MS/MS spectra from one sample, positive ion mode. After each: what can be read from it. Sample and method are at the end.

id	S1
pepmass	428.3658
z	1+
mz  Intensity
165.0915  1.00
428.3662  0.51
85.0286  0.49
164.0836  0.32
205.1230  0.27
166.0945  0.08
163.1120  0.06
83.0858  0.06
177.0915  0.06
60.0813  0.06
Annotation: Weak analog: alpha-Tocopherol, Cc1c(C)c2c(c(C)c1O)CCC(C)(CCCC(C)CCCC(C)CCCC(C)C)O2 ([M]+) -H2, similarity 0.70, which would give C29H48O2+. Tentative formulas, best first: C25H51NO2P+ (score 0.21, explains 95%). Low-mass fragments fit 163.1120 C11H15O+, 85.0286 C4H5O2+, 83.0858 C6H11+, 60.0813 C3H10N+. Commonly read as 85.0286 (the acylcarnitine marker), though other structures fit. RT = 6.7 min

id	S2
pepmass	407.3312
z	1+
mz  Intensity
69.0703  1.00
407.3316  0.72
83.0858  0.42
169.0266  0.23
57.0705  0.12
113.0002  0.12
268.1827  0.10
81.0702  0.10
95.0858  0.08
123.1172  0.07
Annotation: Tentative formulas, best first: C29H43O+ (score 0.69, explains 79%). If C29H43O+: fragment formulas: 123.1172 C9H15+, 95.0858 C7H11+, 83.0858 C6H11+, 81.0702 C6H9+, 69.0703 C5H9+, 57.0705 C4H9+. RT = 6.7 min

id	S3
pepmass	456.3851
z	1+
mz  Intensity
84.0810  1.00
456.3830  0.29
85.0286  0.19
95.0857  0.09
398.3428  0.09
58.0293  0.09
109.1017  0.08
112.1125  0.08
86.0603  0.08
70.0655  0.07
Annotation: Tentative formulas, best first: C30H50NO2+ (score 0.78, explains 94%). Top candidate: [M+H]+ of C30H49NO2. If C30H50NO2+: fragment formulas: 398.3428 C27H44NO+, 112.1125 C7H14N+, 109.1017 C8H13+, 95.0857 C7H11+, 86.0603 C4H8NO+, 85.0286 C4H5O2+, 84.0810 C5H10N+, 70.0655 C4H8N+, 58.0293 C2H4NO+. RT = 6.9 min

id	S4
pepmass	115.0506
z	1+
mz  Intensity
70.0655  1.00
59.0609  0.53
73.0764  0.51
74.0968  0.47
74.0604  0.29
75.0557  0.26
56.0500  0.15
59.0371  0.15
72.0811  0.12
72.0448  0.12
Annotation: Best ion formula, uncertain: C4H7N2O2+. The call may need more than this one scan. RT = 7.1 min

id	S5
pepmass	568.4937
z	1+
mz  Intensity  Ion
76.0396  1.00  C2H6NO2+
282.2796  0.78  C18H36NO+
326.2694  0.51  C19H36NO3+
264.2690  0.50  C18H34N+
95.0857  0.24  C7H11+
81.0701  0.23  C6H9+
281.2954  0.21
283.2830  0.20
83.0858  0.19  C6H11+
97.1014  0.17  C7H13+
Annotation: Likely formula C34H65NO5 ([M+H]+, ion C34H66NO5+). Class: Carboxylic acids and derivatives. Estimated probability 0.90. RT = 7.2 min.
Chance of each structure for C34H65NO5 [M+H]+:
- CC(C)CCCCCCCCCCCC(=O)OC(CCCCCCCCCCCC(C)C)CC(=O)NCC(=O)O 48%
- other 52%

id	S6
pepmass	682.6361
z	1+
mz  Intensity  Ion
236.2376  1.00  C16H30N+
282.2794  0.53  C18H36NO+
60.0449  0.52  C2H6NO+
264.2689  0.48  C18H34N+
254.2481  0.21  C16H32NO+
237.2410  0.15
300.2900  0.15  C18H38NO2+
95.0857  0.13  C7H11+
666.6406  0.11
224.2375  0.11  C15H30N+
Annotation: Best ion formula, uncertain: C42H84NO5+. Estimated probability 0.66. RT = 7.2 min

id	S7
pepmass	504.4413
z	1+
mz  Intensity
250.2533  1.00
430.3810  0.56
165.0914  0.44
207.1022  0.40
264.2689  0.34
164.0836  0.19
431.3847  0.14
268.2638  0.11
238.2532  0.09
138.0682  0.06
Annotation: Tentative formulas, best first: C32H58NO3+ (score 0.87, explains 89%). If C32H58NO3+: fragments: 268.2638 C17H34NO+, 264.2689 C18H34N+, 250.2533 C17H32N+, 238.2532 C16H32N+, 207.1022 C12H15O3+, 165.0914 C10H13O2+. RT = 7.2 min

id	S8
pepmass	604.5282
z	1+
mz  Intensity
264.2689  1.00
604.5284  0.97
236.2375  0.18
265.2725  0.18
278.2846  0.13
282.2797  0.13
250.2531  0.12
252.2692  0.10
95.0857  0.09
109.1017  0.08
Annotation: Low-mass fragments fit 109.1017 C8H13+, 95.0857 C7H11+. RT = 7.2 min

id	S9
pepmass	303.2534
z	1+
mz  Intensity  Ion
180.1024  1.00
57.0704  0.75  C4H9+
71.0859  0.73  C5H11+
95.0857  0.58  C7H11+
285.2429  0.51  C17H33O3+ (loss of H2O)
85.1014  0.43  C6H13+
81.0701  0.31  C6H9+
109.1016  0.24  C8H13+ (loss of C9H22O4)
211.2062  0.23  C14H27O+ (loss of C3H8O3)
124.0762  0.22
Annotation: Tentatively the lipid MG 14:0 (C17H34O4, [M+H]+). Estimated probability 0.51. RT = 7.3 min

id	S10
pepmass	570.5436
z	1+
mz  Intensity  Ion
264.2690  1.00  C18H34N+
552.5381  0.38  C35H70NO3+ (loss of H2O)
284.2953  0.34  C18H38NO+
60.0449  0.31  C2H6NO+
282.2796  0.27  C18H36NO+
266.2848  0.24  C18H36N+
95.0857  0.23  C7H11+
81.0701  0.21  C6H9+
265.2725  0.20
553.5415  0.16
Annotation: Likely formula C35H71NO4 ([M+H]+, ion C35H72NO4+). A better scan would help confirm this. Estimated probability 0.76. RT = 7.3 min

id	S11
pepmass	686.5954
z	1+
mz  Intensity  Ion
313.2742  1.00  C19H37O3+
60.0449  0.30
95.0857  0.29  C7H11+
57.0704  0.22  C4H9+
81.0701  0.22  C6H9+
314.2776  0.21
71.0859  0.20  C5H11+
109.1015  0.17  C8H13+
282.2796  0.17  C18H36NO+
83.0858  0.16  C6H11+
Annotation: Best ion formula, uncertain: C40H80NO7+. Estimated probability 0.85. RT = 7.3 min

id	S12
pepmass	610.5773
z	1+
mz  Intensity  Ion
298.2745  1.00  C18H36NO2+
60.0449  0.82  C2H6NO+
115.0870  0.63
282.2796  0.53  C18H36NO+
264.2689  0.53  C18H34N+
72.0448  0.52  C3H6NO+
74.0604  0.38  C3H8NO+
70.0655  0.34  C4H8N+
95.0857  0.34  C7H11+
594.5826  0.30
Annotation: Tentatively the lipid Cer 38:1;O3 (C38H75NO4, [M+H]+). Estimated probability 0.69. RT = 7.4 min

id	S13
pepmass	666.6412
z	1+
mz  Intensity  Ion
264.2690  1.00  C18H34N+
236.2376  0.54  C16H30N+
60.0449  0.32  C2H6NO+
282.2795  0.27  C18H36NO+
265.2724  0.21
252.2689  0.20  C17H34N+
250.2533  0.19  C17H32N+
95.0857  0.14  C7H11+
81.0701  0.11  C6H9+
224.2376  0.11  C15H30N+
Annotation: Likely formula C42H83NO4 ([M+H]+, ion C42H84NO4+). Estimated probability 0.99. RT = 7.5 min

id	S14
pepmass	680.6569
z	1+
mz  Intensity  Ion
250.2532  1.00  C17H32N+
251.2566  0.18
238.2531  0.17  C16H32N+
264.2688  0.14  C18H34N+
268.2638  0.12  C17H34NO+
82.0653  0.07  C5H8N+
60.0449  0.07  C2H6NO+
282.2795  0.05  C18H36NO+
95.0856  0.04  C7H11+
81.0701  0.04  C6H9+
Annotation: Likely formula C43H85NO4 ([M+H]+, ion C43H86NO4+). Estimated probability 0.80. RT = 7.5 min

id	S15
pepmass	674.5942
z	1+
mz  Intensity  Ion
299.2586  1.00  C18H35O3+
95.0857  0.26  C7H11+
81.0702  0.20  C6H9+
300.2620  0.19
57.0704  0.17  C4H9+
69.0703  0.17  C5H9+
71.0859  0.15  C5H11+
109.1016  0.15  C8H13+
97.1014  0.15  C7H13+
83.0858  0.14  C6H11+
Annotation: Best ion formula, uncertain: C39H80NO7+. Estimated probability 0.76. RT = 7.5 min

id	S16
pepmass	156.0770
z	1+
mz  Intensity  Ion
98.0477  1.00
139.0746  0.48  C6H9N3O+•
91.0007  0.29
114.0170  0.26
98.0603  0.22  C5H8NO+ (loss of CH2N2O)
114.0666  0.21  C4H8N3O+ (loss of C2H2O)
110.0718  0.18  C5H8N3+ (loss of CH2O2)
114.0918  0.17
113.0713  0.15  C5H9N2O+ (loss of HNCO)
115.0870  0.15
Annotation: Likely formula C6H9N3O2 ([M+H]+, ion C6H10N3O2+). Estimated probability 0.71. RT = 7.6 min

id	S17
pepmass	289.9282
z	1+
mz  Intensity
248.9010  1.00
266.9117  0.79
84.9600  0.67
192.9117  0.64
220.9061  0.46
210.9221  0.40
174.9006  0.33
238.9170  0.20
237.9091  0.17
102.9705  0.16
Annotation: Likely inorganic or metal-containing ion. Estimated probability 0.80. RT = 8.3 min

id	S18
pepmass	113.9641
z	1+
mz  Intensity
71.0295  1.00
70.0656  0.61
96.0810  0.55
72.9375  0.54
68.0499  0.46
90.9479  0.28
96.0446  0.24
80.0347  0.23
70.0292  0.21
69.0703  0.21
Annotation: Reads as iron adduct ion (FeC2H4NO+). A better scan would help confirm this. Estimated probability 0.95. RT = 8.7 min

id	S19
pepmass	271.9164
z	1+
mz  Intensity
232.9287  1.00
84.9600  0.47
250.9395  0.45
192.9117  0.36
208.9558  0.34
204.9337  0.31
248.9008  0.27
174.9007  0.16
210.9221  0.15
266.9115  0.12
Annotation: Likely inorganic or metal-containing ion. Estimated probability 0.80. RT = 9.0 min

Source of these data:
Sample origin: Mus musculus
Instrument: Q-Exactive
Preparation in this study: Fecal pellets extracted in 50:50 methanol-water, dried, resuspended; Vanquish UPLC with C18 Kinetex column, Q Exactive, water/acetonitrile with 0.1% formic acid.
Material: feces
Dataset: assorted dataset
MassIVE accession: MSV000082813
